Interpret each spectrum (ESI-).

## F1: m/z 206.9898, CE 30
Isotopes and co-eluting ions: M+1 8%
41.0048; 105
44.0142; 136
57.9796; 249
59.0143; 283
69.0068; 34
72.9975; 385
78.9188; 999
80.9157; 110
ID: Low-mass fragments fit 41.0048 C2HO-. Retention time: 0.9 min.

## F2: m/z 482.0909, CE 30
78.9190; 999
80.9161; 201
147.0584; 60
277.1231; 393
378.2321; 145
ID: Likely inorganic or metal-containing ion. Retention time: 0.9 min.

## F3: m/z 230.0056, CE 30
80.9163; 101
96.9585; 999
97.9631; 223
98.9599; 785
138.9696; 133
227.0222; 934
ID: Tentative composition C5H9O8S-. The selected precursor is its M+1 isotope peak. The spectrum may be mixed. Retention time: 0.9 min.

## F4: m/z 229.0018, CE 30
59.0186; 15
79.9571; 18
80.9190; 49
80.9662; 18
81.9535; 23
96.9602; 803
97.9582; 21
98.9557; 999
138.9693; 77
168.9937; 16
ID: Ion formula C5H9O8S-; adduct and structure open. This ion alone may not settle the call. Retention time: 0.9 min.

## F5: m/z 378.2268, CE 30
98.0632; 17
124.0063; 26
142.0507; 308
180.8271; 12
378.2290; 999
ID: Tentative composition C21H32NO5-. Retention time: 0.9 min.
Annotated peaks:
142.0507 C6H8NO3-
378.2290 C21H32NO5- (precursor)

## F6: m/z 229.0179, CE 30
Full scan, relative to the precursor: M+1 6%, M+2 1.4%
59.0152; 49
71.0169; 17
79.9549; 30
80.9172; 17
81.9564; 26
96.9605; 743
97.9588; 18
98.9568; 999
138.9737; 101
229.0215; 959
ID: Ion formula C6H11O7S-; adduct and structure open. The selected precursor is its M+2 isotope peak. Retention time: 1.0 min.

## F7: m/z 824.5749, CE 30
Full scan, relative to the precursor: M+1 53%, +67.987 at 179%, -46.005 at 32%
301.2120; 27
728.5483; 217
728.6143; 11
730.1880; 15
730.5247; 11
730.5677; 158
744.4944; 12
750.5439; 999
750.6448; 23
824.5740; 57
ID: Tentative composition C46H83NO9P-. Likely class: Glycerophospholipids. Retention time: 1.0 min.

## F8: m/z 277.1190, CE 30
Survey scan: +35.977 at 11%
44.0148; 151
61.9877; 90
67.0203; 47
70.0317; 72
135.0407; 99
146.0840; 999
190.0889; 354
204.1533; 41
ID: Candidate ion formulas, none certain: C14H17N2O4- 0.84. The first would be C14H18N2O4 as [M-H]-. If C14H17N2O4-: main product ions: 190.0889 C11H12NO2-, 135.0407 C3H7N2O4-, 67.0203 C4H3O-, 44.0148 CH2NO-. Retention time: 1.1 min.

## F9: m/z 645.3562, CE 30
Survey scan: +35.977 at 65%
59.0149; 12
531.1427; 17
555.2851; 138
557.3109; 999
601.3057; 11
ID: Candidate ion formulas, none certain: C43H49O5- 0.35. Retention time: 1.1 min.

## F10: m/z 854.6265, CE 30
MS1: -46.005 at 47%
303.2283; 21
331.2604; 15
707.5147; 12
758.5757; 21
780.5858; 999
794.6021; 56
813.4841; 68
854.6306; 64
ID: Tentative composition C48H89NO9P-. Likely class: Glycerophospholipids. Retention time: 1.1 min.
Annotated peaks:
780.5858 C45H83NO7P- loss of C3H6O2
794.6021 C46H85NO7P- loss of C2H4O2
854.6306 C48H89NO9P- (precursor)

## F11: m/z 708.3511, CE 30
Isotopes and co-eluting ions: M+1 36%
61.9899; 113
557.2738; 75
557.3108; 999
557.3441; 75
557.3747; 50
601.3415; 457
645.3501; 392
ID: Candidate ion formulas, none certain: C43H50NO8- 0.25. Retention time: 1.1 min.

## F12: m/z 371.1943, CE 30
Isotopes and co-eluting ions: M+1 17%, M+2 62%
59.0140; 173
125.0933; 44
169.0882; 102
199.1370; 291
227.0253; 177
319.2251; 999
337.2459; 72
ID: Ion C20H32ClO4-, likely [M+Cl]- of C20H32O4; structure open. This ion alone may not settle the call. Retention time: 1.1 min.
Annotated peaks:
59.0140 C2H3O2-
169.0882 C9H13O3-
319.2251 C20H31O3- loss of HClO

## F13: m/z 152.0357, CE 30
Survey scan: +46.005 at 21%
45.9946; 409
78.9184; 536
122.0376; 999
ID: Tentative composition C7H6NO3-. Retention time: 1.2 min.

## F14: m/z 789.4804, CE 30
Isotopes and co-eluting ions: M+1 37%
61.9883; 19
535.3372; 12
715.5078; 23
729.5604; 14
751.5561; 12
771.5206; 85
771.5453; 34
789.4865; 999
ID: Tentative composition C41H74O12P-. This ion alone may not settle the call. Retention time: 1.2 min.

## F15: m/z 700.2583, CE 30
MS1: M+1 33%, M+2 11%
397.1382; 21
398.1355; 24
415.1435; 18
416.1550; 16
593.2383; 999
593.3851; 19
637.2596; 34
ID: Candidate ion formulas, none certain: C35H42NO14- 0.22. Retention time: 1.2 min.

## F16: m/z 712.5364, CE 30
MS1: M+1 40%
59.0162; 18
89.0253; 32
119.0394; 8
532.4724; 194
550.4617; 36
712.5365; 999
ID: Ion C40H74NO9-, likely [M-H]- of C40H75NO9; structure open. Retention time: 1.2 min.
Annotated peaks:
89.0253 C3H5O3-
532.4724 C34H62NO3-
712.5365 C40H74NO9- (precursor)

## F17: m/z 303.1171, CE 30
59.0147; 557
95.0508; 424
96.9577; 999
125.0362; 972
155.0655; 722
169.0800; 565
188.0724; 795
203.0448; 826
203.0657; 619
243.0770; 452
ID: Low-mass fragments fit 59.0147 C2H3O2-. Retention time: 1.3 min.

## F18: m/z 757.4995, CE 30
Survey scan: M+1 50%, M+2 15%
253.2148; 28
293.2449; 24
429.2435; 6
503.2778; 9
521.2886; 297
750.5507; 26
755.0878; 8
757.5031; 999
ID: Candidate ion formulas, none certain: C41H74O10P- 0.58. The first would be C41H75O10P as [M-H]-. If C41H74O10P-: peaks explained: 521.2886 C25H46O9P-, 293.2449 C19H33O2-, 253.2148 C16H29O2-. Retention time: 1.3 min.

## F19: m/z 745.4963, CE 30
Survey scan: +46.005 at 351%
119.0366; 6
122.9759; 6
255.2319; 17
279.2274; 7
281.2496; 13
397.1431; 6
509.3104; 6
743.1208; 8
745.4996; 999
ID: Ion C40H74O10P-, likely [M-H]- of C40H75O10P; structure open. Likely class: Glycerophospholipids. Retention time: 1.3 min.
Annotated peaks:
119.0366 C4H7O4-
255.2319 C16H31O2-
281.2496 C18H33O2-
745.4996 C40H74O10P- (precursor)

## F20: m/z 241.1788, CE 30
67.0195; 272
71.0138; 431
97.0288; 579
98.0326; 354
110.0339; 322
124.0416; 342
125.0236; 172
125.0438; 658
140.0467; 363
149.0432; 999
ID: Low-mass fragments fit 110.0339 C4H4N3O-, 71.0138 C3H3O2-. The spectrum may be mixed. Retention time: 1.3 min.

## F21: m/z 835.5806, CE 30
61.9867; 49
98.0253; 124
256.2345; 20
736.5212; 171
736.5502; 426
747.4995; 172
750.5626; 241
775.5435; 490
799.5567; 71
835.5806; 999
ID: Low-mass fragments fit 98.0253 C4H4NO2-. The spectrum may be mixed. Retention time: 1.4 min.

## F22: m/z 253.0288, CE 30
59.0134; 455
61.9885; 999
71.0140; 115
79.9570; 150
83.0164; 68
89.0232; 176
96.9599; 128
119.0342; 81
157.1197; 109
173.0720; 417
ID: Losses from the precursor: SO3 to 173.0720. Candidate ion formulas, none certain: C10H9N2O4S- 0.57. If C10H9N2O4S-: peaks explained: 173.0720 C10H9N2O-, 96.9599 HO4S-, 89.0232 C3H5O3-, 71.0140 C3H3O2-, 59.0134 C2H3O2-. The spectrum may be mixed. Retention time: 1.4 min.

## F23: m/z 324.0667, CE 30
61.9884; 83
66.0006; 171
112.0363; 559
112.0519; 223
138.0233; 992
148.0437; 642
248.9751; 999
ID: Candidate ion formulas, none certain: C13H14N3O5S- 0.23. Retention time: 1.4 min.

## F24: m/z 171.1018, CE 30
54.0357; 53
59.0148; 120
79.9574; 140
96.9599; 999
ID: Tentative composition C9H15O3-. Much of the strong signal is not assigned to this ion. The spectrum may be mixed. Retention time: 1.4 min.

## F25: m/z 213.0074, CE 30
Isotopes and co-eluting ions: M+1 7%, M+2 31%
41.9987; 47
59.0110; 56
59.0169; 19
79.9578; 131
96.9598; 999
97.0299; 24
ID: Candidate ion formulas, none certain: C5H9O7S- 0.32. Retention time: 1.5 min.

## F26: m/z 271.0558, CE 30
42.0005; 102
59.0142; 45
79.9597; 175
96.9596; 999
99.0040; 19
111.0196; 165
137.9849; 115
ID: Likely inorganic or metal-containing ion. The spectrum may be mixed. Retention time: 1.5 min.

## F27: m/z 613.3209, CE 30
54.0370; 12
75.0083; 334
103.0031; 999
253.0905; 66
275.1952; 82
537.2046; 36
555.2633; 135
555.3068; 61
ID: Low-mass fragments fit 103.0031 C3H3O4-, 75.0083 C2H3O3-. The spectrum may be mixed. Retention time: 1.5 min.

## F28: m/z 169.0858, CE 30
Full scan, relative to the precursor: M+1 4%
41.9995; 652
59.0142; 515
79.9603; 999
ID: Ion formula C9H13O3-; adduct and structure open. A better scan would help confirm this. Much of the strong signal is not assigned to this ion. Retention time: 1.5 min.

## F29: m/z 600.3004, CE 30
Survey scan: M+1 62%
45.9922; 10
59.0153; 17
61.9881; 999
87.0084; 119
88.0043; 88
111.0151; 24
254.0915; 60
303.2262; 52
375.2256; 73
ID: Low-mass fragments fit 87.0084 C3H3O3-. Candidate ion formulas, none certain: C26H50NO12S- 0.13. Retention time: 1.5 min.

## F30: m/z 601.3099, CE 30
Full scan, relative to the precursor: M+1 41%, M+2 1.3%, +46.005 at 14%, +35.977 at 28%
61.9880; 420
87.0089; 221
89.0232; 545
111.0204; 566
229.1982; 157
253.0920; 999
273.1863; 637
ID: Low-mass fragments fit 89.0232 C3H5O3-, 87.0089 C3H3O3-. Often a marker: 89.0232 (lactate); isomers are possible. Candidate ion formulas, none certain: C32H45N2O9- 0.12. Retention time: 1.5 min.

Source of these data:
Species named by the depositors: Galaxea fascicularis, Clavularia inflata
Instrument: ABI Sciex 6600 TripleTOF
Preparation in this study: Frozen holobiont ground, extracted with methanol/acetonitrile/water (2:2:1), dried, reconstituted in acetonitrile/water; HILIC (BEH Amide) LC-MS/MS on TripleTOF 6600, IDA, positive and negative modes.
Method: HILIC, negative mode
Treatment: heat stress (33 °C)
Time: 72 h
Material: whole coral holobiont
Run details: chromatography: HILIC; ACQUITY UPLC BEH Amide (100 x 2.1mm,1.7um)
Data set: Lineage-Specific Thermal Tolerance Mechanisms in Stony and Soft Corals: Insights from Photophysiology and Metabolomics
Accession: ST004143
